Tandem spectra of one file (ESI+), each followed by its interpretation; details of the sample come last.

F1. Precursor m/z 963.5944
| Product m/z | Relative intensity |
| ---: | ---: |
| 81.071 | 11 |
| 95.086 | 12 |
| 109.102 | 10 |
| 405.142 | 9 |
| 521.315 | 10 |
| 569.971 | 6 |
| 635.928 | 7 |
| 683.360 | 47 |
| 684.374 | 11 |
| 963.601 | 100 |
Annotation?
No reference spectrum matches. No confident formula. Low-mass fragments fit 81.071 C6H9+. RT 6.6 min.

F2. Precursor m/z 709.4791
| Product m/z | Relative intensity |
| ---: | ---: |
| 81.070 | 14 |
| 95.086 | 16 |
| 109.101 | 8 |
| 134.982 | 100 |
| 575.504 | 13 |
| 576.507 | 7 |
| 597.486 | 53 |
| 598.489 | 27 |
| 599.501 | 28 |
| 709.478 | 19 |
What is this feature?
Tentatively CCCCCC=CCC=CCCCCCCCCCC(=O)OC(COC(=O)CCCCCCCCCCCCC)COP(=O)(O)OC or a related isomer (C38H71O8P, [M+Na]+). RT 6.6 min.
Fragment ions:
- 81.070 = C6H9+
- 95.086 = C7H11+
- 109.101 = C8H13+
- 134.982 = CH5NaO4P+
- 599.501 = C37H68NaO4+ (CH3O4P lost)
- 709.478 = C38H71NaO8P+ (precursor)
Structure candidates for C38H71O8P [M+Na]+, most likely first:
- CCCCCC=CCC=CCCCCCCCC(=O)OC(COC(=O)CCCCCCCCCCCCCCC)COP(=O)(O)OC (21%)
- CCCC=CCC=CCCCCCCCC(=O)OC(COC(=O)CCCCCCCCCCCCCCCCC)COP(=O)(O)OC (4%)
- CCCCCC=CCC=CCCCCCCCCCC(=O)OC(COC(=O)CCCCCCCCCCCCC)COP(=O)(O)OC (3%)
- CCCCCCC=CCC=CCCCCCCCC(=O)OC(COC(=O)CCCCCCCCCCCCCC)COP(=O)(O)OC (3%)
- not listed (69%)

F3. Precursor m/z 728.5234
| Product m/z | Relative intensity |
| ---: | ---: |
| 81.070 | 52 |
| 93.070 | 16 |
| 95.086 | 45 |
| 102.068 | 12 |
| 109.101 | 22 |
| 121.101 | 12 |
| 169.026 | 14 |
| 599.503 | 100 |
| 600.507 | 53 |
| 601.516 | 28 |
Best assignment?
[M+NH4]+ of C40H71O8P; probably CCCCCC=CCC=CCCCCCCCC(=O)OCC(COP(=O)(O)OC)OC(=O)CCCCCCCC=CCC=CCCCCC or a near isomer. RT 6.6 min.
Fragment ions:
- 81.070 = C6H9+
- 93.070 = C7H9+
- 95.086 = C7H11+
- 109.101 = C8H13+
- 121.101 = C9H13+
- 169.026 = C4H10O5P+
- 599.503 = C39H67O4+ (CH8NO4P lost)
Structure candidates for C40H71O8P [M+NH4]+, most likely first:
- CCCCCC=CCC=CCCCCCCCC(=O)OCC(COP(=O)(O)OC)OC(=O)CCCCCCCC=CCC=CCCCCC (71%)
- CCC=CCC=CCC=CCCCCCCCCCC(=O)OC(COC(=O)CCCCCCCC=CCCCCCC)COP(=O)(O)OC (3%)
- not listed (26%)

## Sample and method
Organism or sample type: Zea mays
MS platform: Q-Exactive
Study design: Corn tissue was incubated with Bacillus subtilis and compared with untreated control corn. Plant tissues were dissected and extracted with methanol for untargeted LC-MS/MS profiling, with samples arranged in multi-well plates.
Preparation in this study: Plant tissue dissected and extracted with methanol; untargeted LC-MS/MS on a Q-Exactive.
Extract: methanol
Treatment: untreated control
Material: corn plant tissue
Title: Corn-Bacillus Interaction V
Keywords: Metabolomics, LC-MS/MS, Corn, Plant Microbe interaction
